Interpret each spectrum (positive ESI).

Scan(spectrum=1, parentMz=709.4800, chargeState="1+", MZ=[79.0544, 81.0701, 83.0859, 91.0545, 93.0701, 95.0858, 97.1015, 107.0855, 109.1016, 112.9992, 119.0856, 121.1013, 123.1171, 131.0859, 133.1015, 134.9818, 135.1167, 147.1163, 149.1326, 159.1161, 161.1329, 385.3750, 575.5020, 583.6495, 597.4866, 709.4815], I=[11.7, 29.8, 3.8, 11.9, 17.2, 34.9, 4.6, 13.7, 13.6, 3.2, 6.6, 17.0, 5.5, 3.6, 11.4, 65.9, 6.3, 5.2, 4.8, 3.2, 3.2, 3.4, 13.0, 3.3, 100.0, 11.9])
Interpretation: C38H71NaO8P+; most likely C38H71O8P as [M+Na]+. No structure assigned. Likely class: Glycerophospholipids. Eluted at 5.2 min.
Peaks:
  709.4815: C38H71NaO8P+ precursor
  149.1326: C11H17+
  147.1163: C11H15+
  135.1167: C10H15+
  134.9818: CH5NaO4P+
  133.1015: C10H13+
  123.1171: C9H15+
  121.1013: C9H13+
  119.0856: C9H11+
  109.1016: C8H13+
  107.0855: C8H11+
  97.1015: C7H13+
  95.0858: C7H11+
  93.0701: C7H9+
  91.0545: C7H7+
  81.0701: C6H9+
  79.0544: C6H7+
Chance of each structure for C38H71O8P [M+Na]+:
  CCCCCC=CCC=CCCCCCCCC(=O)OC(COC(=O)CCCCCCCCCCCCCCC)COP(=O)(O)OC, p=0.30
  CCCCCC=CCC=CCCCCCCCC(=O)OCC(COP(=O)(O)OC)OC(=O)CCCCCCCCCCCCCCC (in silico), p=0.05
  CCCCCCC=CCC=CCCCCCCCC(=O)OC(COC(=O)CCCCCCCCCCCCCC)COP(=O)(O)OC, p=0.04
  CCCCCC=CCC=CCCCCCCCCCC(=O)OC(COC(=O)CCCCCCCCCCCCC)COP(=O)(O)OC, p=0.03
  something else, p=0.58

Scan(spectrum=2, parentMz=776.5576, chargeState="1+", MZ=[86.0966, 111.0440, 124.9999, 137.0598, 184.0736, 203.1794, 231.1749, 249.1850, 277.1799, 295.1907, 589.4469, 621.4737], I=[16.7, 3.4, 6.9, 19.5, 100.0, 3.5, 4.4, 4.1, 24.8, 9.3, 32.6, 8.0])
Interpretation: Best ion formula, uncertain: C45H79NO7P+. Eluted at 5.5 min.
Peaks:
  295.1907: C17H27O4+
  277.1799: C17H25O3+
  249.1850: C16H25O2+
  231.1749: C16H23O+
  184.0736: C5H15NO4P+
  137.0598: C8H9O2+
  124.9999: C2H6O4P+
  86.0966: C5H12N+

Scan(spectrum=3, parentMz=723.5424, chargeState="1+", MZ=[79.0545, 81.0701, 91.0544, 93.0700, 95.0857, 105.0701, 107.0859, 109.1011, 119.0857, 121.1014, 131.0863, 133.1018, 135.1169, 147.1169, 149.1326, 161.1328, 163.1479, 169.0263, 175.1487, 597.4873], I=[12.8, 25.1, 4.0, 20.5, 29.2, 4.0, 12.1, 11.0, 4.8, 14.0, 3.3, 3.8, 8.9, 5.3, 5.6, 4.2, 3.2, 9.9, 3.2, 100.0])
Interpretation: Formula candidates: C42H75O9+ (score 0.87, explains 95%). If right, neutral C42H74O9, [M+H]+. Under C42H75O9+: peaks explained: 597.4873 C39H65O4+, 161.1328 C12H17+, 149.1326 C11H17+, 147.1169 C11H15+, 135.1169 C10H15+, 121.1014 C9H13+, 119.0857 C9H11+, 109.1011 C8H13+, 107.0859 C8H11+, 95.0857 C7H11+, 93.0700 C7H9+, 91.0544 C7H7+, 81.0701 C6H9+, 79.0545 C6H7+. Eluted at 6.0 min.

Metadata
Sample origin: Cucumis melo
Mass spectrometer: Q Exactive
Study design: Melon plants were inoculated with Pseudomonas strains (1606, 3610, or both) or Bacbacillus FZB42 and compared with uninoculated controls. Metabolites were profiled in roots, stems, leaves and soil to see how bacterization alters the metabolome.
Material: root
Treatment: Pseudomonas 1606 and 3610 together
Study: bacterized plants
